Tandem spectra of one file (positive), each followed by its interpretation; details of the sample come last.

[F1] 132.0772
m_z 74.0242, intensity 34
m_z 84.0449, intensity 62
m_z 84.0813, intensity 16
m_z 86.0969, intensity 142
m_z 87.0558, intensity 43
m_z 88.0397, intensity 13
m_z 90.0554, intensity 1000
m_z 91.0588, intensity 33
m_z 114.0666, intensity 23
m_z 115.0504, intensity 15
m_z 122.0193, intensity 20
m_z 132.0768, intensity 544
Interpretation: Likely Creatine, CN(CC(=O)O)C(=N)N (C4H9N3O2, [M+H]+). It comes off at 125 s.
Ranked candidates for C4H9N3O2 [M+H]+: 88% Creatine, CN(CC(=O)O)C(=N)N; 12% not listed

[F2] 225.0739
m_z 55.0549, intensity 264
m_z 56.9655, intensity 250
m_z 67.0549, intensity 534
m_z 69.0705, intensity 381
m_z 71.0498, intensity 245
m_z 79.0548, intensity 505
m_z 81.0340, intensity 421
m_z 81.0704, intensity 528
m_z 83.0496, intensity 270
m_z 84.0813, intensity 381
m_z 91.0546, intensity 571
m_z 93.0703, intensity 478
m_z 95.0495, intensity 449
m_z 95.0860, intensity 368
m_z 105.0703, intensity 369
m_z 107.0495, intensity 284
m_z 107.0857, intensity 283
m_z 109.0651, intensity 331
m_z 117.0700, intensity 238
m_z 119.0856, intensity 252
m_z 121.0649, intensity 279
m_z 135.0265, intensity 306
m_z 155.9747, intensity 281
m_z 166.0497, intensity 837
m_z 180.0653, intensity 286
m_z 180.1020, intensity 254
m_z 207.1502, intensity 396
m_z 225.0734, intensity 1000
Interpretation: By mass alone: 95.0860 C7H11+, 95.0495 C6H7O+, 93.0703 C7H9+, 81.0704 C6H9+, 81.0340 C5H5O+, 79.0548 C6H7+, 69.0705 C5H9+, 67.0549 C5H7+. No confident formula. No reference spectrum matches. It comes off at 130 s.

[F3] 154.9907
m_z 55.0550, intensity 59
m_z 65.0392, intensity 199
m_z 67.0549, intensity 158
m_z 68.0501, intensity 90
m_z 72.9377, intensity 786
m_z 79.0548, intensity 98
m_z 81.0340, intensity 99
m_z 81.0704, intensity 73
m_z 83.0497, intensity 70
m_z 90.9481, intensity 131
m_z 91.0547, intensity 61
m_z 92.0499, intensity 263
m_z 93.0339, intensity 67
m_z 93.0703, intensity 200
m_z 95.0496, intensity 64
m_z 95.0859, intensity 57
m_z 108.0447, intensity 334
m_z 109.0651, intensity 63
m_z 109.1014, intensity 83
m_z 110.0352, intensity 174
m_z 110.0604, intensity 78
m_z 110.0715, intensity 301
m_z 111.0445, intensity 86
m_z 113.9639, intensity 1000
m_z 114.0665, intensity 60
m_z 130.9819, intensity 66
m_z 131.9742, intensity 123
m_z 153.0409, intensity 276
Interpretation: Probably not a sample metabolite as such: iron adduct ion, FeC4H7N2O+. It comes off at 136 s.

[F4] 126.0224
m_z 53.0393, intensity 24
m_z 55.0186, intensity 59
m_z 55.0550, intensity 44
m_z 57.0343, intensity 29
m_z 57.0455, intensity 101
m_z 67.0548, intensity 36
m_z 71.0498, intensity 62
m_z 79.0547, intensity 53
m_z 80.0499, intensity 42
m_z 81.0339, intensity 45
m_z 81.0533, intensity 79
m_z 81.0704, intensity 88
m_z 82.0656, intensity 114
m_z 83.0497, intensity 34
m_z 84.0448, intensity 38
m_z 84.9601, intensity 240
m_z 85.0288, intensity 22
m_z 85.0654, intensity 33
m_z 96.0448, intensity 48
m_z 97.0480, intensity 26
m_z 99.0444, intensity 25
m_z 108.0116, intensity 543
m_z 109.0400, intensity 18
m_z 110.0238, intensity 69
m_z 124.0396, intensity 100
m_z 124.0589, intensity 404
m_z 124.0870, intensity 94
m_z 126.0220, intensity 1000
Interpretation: Mass differences fit H2O to 108.0116. Taurine, NCCS(=O)(=O)O; C2H7NO3S, [M+H]+. No standard was run. It comes off at 138 s.

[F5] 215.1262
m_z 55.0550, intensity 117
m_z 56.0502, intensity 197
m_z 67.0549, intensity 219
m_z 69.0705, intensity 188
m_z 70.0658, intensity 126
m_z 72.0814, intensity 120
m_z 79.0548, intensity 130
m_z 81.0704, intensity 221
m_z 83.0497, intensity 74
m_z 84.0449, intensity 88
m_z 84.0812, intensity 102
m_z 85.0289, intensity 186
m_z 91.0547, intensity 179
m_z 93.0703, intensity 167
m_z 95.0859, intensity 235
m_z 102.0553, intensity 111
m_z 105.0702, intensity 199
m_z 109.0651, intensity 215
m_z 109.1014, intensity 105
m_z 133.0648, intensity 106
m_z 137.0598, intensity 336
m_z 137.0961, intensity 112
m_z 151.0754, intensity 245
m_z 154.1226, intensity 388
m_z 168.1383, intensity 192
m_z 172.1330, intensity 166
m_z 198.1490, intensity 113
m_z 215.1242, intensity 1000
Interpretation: By mass alone: 109.1014 C8H13+, 109.0651 C7H9O+, 84.0812 C5H10N+, 72.0814 C4H10N+, 70.0658 C4H8N+, 56.0502 C3H6N+. Commonly read as 84.0812 (lysine or pipecolate immonium), 70.0658 (proline immonium), though other structures fit. No confident formula. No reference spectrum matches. It comes off at 132 s.

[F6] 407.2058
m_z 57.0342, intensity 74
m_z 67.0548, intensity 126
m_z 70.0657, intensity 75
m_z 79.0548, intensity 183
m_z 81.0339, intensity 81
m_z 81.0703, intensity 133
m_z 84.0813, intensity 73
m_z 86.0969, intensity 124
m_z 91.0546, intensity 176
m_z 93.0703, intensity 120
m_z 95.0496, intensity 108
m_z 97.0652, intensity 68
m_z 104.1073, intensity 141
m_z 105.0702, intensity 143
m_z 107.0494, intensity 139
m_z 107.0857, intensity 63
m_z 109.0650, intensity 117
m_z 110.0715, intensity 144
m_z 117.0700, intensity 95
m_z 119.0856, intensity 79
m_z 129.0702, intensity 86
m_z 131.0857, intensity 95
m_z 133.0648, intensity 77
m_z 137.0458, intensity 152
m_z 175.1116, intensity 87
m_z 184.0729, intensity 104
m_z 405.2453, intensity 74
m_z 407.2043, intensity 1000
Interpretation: By mass alone: 110.0715 C5H8N3+, 105.0702 C8H9+, 104.1073 C5H14NO+, 91.0546 C7H7+, 86.0969 C5H12N+, 81.0703 C6H9+, 79.0548 C6H7+, 67.0548 C5H7+. Commonly read as 110.0715 (histidine immonium), 104.1073 (choline), 91.0546 (benzyl or tropylium), though other structures fit. No confident formula. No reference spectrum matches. It comes off at 139 s.

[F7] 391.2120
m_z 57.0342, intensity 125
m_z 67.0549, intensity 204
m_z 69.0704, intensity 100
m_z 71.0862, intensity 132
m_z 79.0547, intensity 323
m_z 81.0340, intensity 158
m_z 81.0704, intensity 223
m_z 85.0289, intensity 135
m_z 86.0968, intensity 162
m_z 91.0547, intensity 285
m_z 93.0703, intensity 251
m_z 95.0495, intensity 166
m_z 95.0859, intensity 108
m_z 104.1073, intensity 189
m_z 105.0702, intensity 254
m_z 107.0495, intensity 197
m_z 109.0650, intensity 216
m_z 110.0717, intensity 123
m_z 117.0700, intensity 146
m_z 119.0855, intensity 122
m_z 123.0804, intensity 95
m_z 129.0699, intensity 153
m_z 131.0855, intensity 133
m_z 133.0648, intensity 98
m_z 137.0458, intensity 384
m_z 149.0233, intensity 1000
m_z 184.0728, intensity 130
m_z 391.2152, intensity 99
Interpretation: By mass alone: 109.0650 C7H9O+, 107.0495 C7H7O+, 105.0702 C8H9+, 93.0703 C7H9+, 91.0547 C7H7+, 81.0704 C6H9+, 79.0547 C6H7+, 67.0549 C5H7+. Commonly read as 91.0547 (benzyl or tropylium), though other structures fit. No confident formula. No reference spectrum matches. It comes off at 140 s.

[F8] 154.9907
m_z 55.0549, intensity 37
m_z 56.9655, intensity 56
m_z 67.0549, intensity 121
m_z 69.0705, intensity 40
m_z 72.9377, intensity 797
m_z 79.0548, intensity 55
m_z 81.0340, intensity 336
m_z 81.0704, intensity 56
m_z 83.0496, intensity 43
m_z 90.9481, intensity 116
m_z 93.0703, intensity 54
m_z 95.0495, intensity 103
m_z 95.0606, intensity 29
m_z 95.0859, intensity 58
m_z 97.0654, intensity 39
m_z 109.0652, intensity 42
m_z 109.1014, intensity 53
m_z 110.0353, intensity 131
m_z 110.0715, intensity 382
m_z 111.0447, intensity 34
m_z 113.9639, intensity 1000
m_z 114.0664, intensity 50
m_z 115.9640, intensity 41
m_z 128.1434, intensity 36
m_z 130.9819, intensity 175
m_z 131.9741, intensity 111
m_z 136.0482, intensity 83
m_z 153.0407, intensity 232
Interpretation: Probably not a sample metabolite as such: iron adduct ion, FeC4H7N2O+. It comes off at 125 s.

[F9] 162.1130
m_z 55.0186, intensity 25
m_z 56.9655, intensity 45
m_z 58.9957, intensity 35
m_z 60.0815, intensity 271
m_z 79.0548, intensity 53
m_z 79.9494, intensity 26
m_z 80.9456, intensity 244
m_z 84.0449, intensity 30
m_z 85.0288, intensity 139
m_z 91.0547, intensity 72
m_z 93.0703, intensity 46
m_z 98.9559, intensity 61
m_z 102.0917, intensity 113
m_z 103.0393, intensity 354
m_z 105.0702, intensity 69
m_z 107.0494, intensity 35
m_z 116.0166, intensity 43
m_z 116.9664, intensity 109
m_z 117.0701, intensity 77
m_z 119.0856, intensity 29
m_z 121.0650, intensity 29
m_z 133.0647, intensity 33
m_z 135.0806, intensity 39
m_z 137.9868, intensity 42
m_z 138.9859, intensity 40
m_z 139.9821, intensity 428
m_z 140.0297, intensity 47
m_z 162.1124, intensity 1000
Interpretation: Mass differences fit C3H9N to 103.0393, C2H4O2 to 102.0917. Peaks explained: 103.0393 C4H7O3+, 102.0917 C5H12NO+, 85.0288 C4H5O2+, 60.0815 C3H10N+. Composition C7H16NO3+; not identified further. It comes off at 133 s.

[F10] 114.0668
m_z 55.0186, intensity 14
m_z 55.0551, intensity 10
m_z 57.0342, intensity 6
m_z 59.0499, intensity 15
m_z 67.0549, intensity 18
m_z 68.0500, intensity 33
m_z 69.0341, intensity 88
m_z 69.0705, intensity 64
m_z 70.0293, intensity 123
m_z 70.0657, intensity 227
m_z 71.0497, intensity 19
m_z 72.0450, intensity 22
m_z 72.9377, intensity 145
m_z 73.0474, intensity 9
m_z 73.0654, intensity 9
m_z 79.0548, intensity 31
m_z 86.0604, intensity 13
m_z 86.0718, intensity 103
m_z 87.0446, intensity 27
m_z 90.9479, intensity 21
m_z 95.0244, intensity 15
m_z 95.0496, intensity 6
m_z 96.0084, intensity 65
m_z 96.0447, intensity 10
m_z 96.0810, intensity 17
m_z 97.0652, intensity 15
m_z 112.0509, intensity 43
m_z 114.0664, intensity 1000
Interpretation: Mass differences fit CO to 86.0718. Tentative composition C4H8N3O+. It comes off at 131 s.

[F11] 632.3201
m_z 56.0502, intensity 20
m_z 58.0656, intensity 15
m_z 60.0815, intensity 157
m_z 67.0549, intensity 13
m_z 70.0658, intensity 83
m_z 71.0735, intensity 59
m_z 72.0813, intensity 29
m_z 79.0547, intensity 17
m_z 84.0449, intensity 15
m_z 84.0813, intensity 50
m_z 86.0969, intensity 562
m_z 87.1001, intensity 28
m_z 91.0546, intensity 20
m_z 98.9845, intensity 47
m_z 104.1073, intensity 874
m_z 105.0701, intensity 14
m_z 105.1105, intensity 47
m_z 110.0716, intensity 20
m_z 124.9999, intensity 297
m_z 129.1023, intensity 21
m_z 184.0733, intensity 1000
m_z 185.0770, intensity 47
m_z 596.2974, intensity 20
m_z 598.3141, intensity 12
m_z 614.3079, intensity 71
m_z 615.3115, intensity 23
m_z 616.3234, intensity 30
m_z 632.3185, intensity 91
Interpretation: By mass alone: 104.1073 C5H14NO+, 86.0969 C5H12N+, 84.0813 C5H10N+, 70.0658 C4H8N+, 60.0815 C3H10N+. Commonly read as 104.1073 (choline), though other structures fit. Tentative formulas, best first: C35H47NNaO8+ (84% of fragment height). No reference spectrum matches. It comes off at 140 s.

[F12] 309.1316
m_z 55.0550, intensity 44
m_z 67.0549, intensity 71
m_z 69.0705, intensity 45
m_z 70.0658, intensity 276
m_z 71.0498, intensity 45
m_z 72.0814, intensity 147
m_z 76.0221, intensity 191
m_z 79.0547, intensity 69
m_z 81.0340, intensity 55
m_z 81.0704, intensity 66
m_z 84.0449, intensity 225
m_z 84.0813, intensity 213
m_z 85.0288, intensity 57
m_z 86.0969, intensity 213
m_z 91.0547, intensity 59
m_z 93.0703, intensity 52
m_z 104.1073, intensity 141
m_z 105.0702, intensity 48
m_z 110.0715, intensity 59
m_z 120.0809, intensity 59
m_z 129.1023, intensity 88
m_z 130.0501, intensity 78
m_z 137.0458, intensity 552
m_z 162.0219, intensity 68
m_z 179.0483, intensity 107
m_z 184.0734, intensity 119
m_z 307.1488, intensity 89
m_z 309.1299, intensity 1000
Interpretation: By mass alone: 130.0501 C5H8NO3+, 104.1073 C5H14NO+, 86.0969 C5H12N+, 84.0813 C5H10N+, 84.0449 C4H6NO+, 72.0814 C4H10N+, 70.0658 C4H8N+, 67.0549 C5H7+. Commonly read as 104.1073 (choline), 84.0813 (lysine or pipecolate immonium), 84.0449 (glutamate or glutamine fragment), though other structures fit. No confident formula. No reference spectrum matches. It comes off at 129 s.

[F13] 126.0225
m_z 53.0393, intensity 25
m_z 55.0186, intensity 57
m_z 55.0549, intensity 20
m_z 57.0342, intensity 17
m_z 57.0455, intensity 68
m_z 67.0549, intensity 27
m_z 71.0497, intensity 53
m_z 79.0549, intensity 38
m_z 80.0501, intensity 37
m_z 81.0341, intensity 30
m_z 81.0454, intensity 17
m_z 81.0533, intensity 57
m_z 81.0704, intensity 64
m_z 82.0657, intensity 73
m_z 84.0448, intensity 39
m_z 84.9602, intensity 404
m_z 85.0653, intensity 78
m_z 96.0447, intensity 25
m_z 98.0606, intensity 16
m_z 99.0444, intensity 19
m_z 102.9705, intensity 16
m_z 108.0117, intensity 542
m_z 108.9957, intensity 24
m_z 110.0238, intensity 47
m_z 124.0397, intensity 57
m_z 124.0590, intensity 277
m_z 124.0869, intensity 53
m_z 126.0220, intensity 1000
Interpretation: Mass differences fit H2O to 108.0117. Taurine, NCCS(=O)(=O)O; C2H7NO3S, [M+H]+. No standard was run. It comes off at 127 s.

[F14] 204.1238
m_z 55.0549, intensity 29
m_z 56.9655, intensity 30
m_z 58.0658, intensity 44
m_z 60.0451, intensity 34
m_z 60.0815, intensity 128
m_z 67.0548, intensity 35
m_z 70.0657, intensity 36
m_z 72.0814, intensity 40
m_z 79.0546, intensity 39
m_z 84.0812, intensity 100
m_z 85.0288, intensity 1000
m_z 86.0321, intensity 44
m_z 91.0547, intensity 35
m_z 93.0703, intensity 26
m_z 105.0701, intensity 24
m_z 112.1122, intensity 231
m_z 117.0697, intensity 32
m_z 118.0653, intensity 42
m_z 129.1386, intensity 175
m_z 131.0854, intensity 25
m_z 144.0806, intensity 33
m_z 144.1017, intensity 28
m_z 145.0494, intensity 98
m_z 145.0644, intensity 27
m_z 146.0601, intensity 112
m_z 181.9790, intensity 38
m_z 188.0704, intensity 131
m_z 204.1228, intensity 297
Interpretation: Assigned ions: 145.0494 C6H9O4+, 112.1122 C7H14N+, 85.0288 C4H5O2+, 84.0812 C5H10N+, 60.0815 C3H10N+, 58.0658 C3H8N+. Tentative composition C9H18NO4+. It comes off at 128 s.

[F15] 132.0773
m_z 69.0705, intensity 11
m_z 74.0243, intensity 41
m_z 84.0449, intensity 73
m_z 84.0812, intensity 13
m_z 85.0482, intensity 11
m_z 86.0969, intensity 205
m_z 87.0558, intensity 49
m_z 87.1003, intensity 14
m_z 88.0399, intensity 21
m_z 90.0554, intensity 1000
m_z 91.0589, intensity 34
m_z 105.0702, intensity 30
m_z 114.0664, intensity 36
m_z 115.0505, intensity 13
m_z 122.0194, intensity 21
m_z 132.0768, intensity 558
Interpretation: Likely Creatine, CN(CC(=O)O)C(=N)N (C4H9N3O2, [M+H]+). It comes off at 135 s.
Ranked candidates for C4H9N3O2 [M+H]+: 88% Creatine, CN(CC(=O)O)C(=N)N; 12% not listed

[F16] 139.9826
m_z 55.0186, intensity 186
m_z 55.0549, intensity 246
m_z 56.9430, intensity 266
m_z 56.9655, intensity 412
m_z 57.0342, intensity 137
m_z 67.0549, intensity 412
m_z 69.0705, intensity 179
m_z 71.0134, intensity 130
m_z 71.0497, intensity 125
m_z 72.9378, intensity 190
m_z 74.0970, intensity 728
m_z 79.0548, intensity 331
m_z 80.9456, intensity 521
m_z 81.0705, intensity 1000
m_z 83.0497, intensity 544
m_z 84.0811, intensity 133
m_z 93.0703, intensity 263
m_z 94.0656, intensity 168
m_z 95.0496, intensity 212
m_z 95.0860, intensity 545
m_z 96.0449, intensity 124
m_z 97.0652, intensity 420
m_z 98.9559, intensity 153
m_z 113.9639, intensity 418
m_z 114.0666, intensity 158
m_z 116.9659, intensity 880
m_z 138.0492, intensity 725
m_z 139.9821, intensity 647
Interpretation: Likely inorganic or metal-containing ion. A better scan would help confirm this. It comes off at 135 s.

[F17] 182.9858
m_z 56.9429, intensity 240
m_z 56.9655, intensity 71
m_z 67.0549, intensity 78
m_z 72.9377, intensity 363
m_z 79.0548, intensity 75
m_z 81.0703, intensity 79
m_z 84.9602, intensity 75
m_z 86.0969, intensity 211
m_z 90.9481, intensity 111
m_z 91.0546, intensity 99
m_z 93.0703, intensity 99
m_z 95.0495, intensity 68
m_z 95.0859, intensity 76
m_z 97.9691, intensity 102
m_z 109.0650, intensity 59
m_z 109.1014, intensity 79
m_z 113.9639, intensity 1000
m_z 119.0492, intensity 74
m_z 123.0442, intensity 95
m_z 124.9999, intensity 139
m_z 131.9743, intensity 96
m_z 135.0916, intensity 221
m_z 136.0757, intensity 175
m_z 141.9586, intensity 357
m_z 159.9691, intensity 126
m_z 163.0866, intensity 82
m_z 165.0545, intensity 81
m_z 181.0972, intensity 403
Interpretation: Likely inorganic or metal-containing ion. It comes off at 125 s.

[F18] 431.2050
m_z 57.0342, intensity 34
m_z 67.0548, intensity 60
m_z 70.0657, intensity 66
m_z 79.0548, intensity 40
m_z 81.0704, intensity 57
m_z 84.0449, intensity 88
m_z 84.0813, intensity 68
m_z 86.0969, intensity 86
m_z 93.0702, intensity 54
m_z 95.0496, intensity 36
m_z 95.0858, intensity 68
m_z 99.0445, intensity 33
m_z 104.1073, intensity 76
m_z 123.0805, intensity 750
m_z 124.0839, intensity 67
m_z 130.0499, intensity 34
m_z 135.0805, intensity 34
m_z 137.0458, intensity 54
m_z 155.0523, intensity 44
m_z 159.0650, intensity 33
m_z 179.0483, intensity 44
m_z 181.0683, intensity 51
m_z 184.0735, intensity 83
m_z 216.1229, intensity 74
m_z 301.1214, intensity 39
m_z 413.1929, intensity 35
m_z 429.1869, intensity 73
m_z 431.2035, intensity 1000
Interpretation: By mass alone: 104.1073 C5H14NO+, 95.0858 C7H11+, 86.0969 C5H12N+, 84.0813 C5H10N+, 84.0449 C4H6NO+, 81.0704 C6H9+, 70.0657 C4H8N+, 67.0548 C5H7+. No confident formula. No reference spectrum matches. It comes off at 139 s.

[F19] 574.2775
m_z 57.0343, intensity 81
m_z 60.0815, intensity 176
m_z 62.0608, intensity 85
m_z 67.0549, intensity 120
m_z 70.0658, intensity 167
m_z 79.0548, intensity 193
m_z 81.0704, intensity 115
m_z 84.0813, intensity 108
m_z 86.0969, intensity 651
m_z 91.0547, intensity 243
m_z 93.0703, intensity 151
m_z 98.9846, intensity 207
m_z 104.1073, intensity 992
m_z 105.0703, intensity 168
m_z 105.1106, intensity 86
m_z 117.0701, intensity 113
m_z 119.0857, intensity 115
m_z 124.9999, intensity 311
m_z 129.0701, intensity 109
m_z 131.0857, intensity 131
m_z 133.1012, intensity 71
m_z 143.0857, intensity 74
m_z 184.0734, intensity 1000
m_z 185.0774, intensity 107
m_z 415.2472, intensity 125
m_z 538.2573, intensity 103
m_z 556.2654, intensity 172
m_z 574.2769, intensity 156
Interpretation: Mass differences fit 2 H2O to 538.2573. By mass alone: 105.0703 C8H9+, 104.1073 C5H14NO+, 93.0703 C7H9+, 91.0547 C7H7+, 86.0969 C5H12N+, 79.0548 C6H7+, 70.0658 C4H8N+, 60.0815 C3H10N+. Commonly read as 104.1073 (choline), 91.0547 (benzyl or tropylium), 70.0658 (proline immonium), though other structures fit. Tentative formulas, best first: C27H45NO10P+ (96% of fragment height); C32H41NNaO7+ (96% of fragment height). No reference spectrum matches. It comes off at 144 s.

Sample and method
Species: Mus musculus
Mass spectrometer: Q Exactive
Study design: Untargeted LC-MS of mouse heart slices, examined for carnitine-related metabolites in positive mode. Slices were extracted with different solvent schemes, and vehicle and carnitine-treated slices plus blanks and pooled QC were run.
This injection: extract: methanol-water (1:1); method: C8 column, positive mode, Q Exactive; treatment: vehicle; latitude and longitude as deposited: 35.19 N, 97.44 W; material: heart slices
Dataset: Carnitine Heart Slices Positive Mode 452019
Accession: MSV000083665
